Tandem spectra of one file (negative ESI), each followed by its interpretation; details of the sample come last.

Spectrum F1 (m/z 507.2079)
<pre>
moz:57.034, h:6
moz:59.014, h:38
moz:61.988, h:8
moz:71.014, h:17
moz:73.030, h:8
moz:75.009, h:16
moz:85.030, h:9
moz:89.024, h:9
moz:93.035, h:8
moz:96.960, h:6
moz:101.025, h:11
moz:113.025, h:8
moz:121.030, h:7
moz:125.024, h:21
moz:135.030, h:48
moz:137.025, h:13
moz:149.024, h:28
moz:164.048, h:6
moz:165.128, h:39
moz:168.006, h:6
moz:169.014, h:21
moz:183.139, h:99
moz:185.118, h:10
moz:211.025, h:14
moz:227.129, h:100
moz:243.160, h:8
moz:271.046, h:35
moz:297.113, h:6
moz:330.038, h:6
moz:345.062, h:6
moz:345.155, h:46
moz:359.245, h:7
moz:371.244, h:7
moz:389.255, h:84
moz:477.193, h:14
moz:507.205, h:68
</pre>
Neutral losses: C6H10O5 to 345.155. Low-mass fragments fit 165.128 C11H17O-, 125.024 C6H5O3-, 113.025 C5H5O3-, 101.025 C4H5O3-, 93.035 C6H5O-, 89.024 C3H5O3-, 85.030 C4H5O2-, 75.009 C2H3O3-, 73.030 C3H5O2-, 71.014 C3H3O2-, 59.014 C2H3O2-, 57.034 C3H5O-. CE 27.5.

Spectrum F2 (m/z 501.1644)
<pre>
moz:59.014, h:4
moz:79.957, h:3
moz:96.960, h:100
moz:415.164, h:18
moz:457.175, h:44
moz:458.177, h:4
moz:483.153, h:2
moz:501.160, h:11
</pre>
Neutral losses: CO2 to 457.175, C3H2O3 to 415.164. CE 27.5.

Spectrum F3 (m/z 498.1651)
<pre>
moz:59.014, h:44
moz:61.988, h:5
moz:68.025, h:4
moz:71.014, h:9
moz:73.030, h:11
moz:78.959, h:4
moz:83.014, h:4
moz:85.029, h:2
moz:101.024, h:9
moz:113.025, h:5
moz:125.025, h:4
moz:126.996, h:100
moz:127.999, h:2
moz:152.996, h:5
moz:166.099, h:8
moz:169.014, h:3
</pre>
Candidate ion formulas, none certain: C22H29ClN3O8- 0.11. Low-mass fragments fit 166.099 C8H12N3O-, 101.024 C4H5O3-, 73.030 C3H5O2-, 71.014 C3H3O2-, 59.014 C2H3O2-. CE 27.5.

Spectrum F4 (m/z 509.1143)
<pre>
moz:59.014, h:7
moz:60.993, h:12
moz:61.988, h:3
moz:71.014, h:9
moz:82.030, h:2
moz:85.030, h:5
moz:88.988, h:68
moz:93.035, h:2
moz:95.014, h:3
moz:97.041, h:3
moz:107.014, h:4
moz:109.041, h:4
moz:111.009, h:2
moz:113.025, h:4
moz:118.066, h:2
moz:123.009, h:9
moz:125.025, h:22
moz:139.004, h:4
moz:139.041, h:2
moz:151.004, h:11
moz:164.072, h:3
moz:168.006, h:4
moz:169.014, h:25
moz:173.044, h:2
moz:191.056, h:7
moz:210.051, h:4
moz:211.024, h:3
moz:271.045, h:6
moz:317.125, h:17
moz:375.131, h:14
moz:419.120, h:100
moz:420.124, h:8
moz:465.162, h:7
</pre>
Low-mass fragments fit 125.025 C6H5O3-, 85.030 C4H5O2-, 71.014 C3H3O2-, 59.014 C2H3O2-. CE 27.5.

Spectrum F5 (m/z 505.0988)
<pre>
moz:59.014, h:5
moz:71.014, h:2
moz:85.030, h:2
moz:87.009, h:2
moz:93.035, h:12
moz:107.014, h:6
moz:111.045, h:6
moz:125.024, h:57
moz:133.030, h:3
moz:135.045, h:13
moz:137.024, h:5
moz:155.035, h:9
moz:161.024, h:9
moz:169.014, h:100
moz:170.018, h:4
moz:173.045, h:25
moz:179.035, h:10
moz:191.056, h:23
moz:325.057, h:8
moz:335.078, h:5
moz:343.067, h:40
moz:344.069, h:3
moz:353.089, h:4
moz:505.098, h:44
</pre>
[M-H]- of C23H22O13; a weak lead is 4-Galloylchlorogenic acid, O=C(C=Cc1ccc(O)c(O)c1)OC1CC(O)(C(=O)O)CC(O)C1OC(=O)c1cc(O)c(O)c(O)c1 or something close to it. Class: Organooxygen compounds. (p = 0.52). CE 27.5.
Assigned peaks: 59.014: C2H3O2-; 93.035: C6H5O-; 111.045: C6H7O2-; 125.024: C6H5O3-; 135.045: C8H7O2-; 137.024: C7H5O3-; 155.035: C7H7O4-; 161.024: C9H5O3-; 169.014: C7H5O5-; 173.045: C7H9O5-; 179.035: C9H7O4-; 191.056: C7H11O6-; 325.057: C14H13O9-; 335.078: C16H15O8-; 343.067: C14H15O10-; 353.089: C16H17O9-; 505.098: C23H21O13- (precursor)
Candidates for C23H22O13 [M-H]-, with the chance of each: 4-Galloylchlorogenic acid, O=C(C=Cc1ccc(O)c(O)c1)OC1CC(O)(C(=O)O)CC(O)C1OC(=O)c1cc(O)c(O)c(O)c1 39%; O=C(C=Cc1ccc(O)c(O)c1)OC1CCC(O)(C(=O)O)C(O)C1OC(=O)c1cc(O)c(O)c(O)c1 6%; something else 55%

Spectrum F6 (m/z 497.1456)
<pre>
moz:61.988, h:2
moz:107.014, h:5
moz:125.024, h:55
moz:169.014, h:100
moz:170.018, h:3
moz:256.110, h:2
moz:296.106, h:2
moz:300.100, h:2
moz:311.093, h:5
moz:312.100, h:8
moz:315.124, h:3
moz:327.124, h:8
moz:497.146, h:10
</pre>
Likely formula C26H26O10 ([M-H]-, ion C26H25O10-). (p = 0.76). CE 27.5.
Assigned peaks: 125.024: C6H5O3-; 169.014: C7H5O5-; 311.093: C18H15O5-; 327.124: C19H19O5-; 497.146: C26H25O10- (precursor)

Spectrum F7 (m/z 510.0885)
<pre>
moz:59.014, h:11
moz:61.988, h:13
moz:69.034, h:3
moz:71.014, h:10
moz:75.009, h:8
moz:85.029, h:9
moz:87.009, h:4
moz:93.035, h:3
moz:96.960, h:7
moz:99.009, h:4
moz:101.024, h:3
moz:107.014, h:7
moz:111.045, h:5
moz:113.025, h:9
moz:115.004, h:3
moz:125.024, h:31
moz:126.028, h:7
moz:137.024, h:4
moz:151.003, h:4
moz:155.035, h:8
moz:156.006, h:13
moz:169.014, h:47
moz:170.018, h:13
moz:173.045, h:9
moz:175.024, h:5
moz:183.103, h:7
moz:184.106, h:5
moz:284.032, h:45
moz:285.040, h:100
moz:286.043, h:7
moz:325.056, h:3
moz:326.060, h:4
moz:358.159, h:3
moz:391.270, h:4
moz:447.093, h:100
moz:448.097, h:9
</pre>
Candidate ion formulas, none certain: C21H20NO14- 0.89. Assuming C21H20NO14-: fragment formulas: 285.040 C15H9O6-, 175.024 C6H7O6-, 173.045 C7H9O5-, 169.014 C7H5O5-, 155.035 C7H7O4-, 137.024 C7H5O3-, 125.024 C6H5O3-, 113.025 C5H5O3-, 111.045 C6H7O2-, 99.009 C4H3O3-, 85.029 C4H5O2-, 75.009 C2H3O3-, 71.014 C3H3O2-, 59.014 C2H3O2-. CE 27.5.

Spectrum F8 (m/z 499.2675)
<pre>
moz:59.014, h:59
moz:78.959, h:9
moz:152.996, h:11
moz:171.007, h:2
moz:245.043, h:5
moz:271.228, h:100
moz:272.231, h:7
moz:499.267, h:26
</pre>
A weak lead: LPG 16:0;O, C22H45O10P, [M-H]-. (p = 0.68). CE 27.5.
Assigned peaks: 59.014: C2H3O2-; 78.959: O3P-; 152.996: C3H6O5P-; 245.043: C6H14O8P-; 271.228: C16H31O3-; 499.267: C22H44O10P- (precursor)

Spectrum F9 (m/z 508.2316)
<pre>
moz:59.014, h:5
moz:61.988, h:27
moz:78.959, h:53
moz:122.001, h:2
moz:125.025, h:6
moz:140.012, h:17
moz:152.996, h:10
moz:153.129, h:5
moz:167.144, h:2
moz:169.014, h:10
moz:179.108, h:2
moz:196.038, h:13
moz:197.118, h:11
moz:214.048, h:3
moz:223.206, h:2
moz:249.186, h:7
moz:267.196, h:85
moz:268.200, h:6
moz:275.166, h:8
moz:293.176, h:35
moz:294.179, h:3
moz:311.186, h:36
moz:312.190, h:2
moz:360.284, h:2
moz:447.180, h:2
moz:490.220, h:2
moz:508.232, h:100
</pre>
Low-mass fragments fit 153.129 C10H17O-, 125.025 C6H5O3-, 59.014 C2H3O2-. CE 27.5.

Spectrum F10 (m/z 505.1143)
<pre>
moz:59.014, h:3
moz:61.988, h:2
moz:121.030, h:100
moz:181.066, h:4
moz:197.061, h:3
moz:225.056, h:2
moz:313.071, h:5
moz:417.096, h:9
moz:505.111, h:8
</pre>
Tentative composition C27H21O10-. (p = 0.66). CE 27.5.
Assigned peaks: 121.030: C7H5O2-; 313.071: C17H13O6-; 505.111: C27H21O10- (precursor)

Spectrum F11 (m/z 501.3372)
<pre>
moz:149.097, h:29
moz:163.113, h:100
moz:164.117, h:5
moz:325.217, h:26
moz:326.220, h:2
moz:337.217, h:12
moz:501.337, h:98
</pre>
[M-H]- of C34H46O3; a weak lead is Cc1cc(Cc2cc(C(C)(C)C)cc(Cc3cc(C)cc(C(C)(C)C)c3O)c2O)c(O)c(C(C)(C)C)c1 or something close to it. Class: Benzene and substituted derivatives. (p = 0.50). CE 27.5.
Assigned peaks: 149.097: C10H13O-; 163.113: C11H15O-; 325.217: C22H29O2-; 337.217: C23H29O2-; 501.337: C34H45O3- (precursor)
Candidates for C34H46O3 [M-H]-, with the chance of each: Cc1cc(Cc2cc(C(C)(C)C)cc(Cc3cc(C)cc(C(C)(C)C)c3O)c2O)c(O)c(C(C)(C)C)c1 42%; Cc1cc(C(C)(C)C)cc(Cc2cc(C(C)(C)C)cc(Cc3cc(C(C)(C)C)cc(C)c3O)c2O)c1O 29%; Cc1cc(Cc2ccc(C(C)(C)C)c(Cc3cc(C)cc(C(C)(C)C)c3O)c2O)c(O)c(C(C)(C)C)c1 4%; something else 25%

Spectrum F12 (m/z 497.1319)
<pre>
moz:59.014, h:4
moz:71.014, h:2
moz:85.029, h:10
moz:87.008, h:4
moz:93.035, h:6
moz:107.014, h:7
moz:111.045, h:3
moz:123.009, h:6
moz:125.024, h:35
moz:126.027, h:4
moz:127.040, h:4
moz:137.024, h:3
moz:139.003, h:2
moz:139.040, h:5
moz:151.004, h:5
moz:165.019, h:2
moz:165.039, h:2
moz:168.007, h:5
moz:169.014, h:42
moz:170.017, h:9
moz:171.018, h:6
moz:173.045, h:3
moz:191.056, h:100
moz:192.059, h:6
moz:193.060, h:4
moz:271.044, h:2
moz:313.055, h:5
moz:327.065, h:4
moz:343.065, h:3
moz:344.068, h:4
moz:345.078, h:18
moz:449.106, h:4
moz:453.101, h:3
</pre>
Low-mass fragments fit 125.024 C6H5O3-, 93.035 C6H5O-, 85.029 C4H5O2-. CE 27.5.

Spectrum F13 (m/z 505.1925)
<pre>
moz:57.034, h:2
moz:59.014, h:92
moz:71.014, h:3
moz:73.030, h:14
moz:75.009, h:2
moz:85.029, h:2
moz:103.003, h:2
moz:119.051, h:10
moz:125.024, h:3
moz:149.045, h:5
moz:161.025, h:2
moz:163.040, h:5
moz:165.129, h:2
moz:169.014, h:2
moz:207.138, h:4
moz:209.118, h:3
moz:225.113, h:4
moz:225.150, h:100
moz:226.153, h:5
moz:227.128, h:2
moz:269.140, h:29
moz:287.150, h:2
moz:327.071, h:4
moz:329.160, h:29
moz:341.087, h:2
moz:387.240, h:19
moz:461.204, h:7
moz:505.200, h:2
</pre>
Likely formula C22H34O13 ([M-H]-, ion C22H33O13-). (p = 0.75). CE 27.5.
Assigned peaks: 59.014: C2H3O2-; 73.030: C3H5O2-; 119.051: C8H7O-; 149.045: C5H9O5-; 163.040: C9H7O3-; 225.113: C12H17O4-; 225.150: C13H21O3-; 269.140: C14H21O5-; 329.160: C16H25O7-; 461.204: C21H33O11- loss of CO2

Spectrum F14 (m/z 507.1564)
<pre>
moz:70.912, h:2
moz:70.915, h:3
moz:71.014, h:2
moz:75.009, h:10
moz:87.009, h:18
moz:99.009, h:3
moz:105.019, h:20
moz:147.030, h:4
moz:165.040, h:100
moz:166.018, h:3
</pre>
Low-mass fragments fit 105.019 C3H5O4-, 87.009 C3H3O3-, 75.009 C2H3O3-. CE 27.5.

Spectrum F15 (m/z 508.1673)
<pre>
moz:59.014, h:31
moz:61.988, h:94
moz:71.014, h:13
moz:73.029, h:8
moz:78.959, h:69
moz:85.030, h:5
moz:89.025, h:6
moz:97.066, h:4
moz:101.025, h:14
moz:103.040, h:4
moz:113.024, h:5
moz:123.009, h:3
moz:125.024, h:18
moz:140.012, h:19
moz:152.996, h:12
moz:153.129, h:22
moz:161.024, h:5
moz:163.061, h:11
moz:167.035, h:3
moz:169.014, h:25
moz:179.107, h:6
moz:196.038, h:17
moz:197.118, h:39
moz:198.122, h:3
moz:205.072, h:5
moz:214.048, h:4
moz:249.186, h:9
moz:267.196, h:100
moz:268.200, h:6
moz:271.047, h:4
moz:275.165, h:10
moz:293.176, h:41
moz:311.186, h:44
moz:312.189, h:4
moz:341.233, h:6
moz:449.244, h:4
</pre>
Low-mass fragments fit 163.061 C6H11O5-, 153.129 C10H17O-, 125.024 C6H5O3-, 101.025 C4H5O3-, 89.025 C3H5O3-, 73.029 C3H5O2-, 71.014 C3H3O2-, 59.014 C2H3O2-. CE 27.5.

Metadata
Species named by the depositors: Calliandra haematocephala
Mass spectrometer: Q Exactive
Title: Reference metabolome of Calliandra haematocephala, several tissues, redundant spectra removed
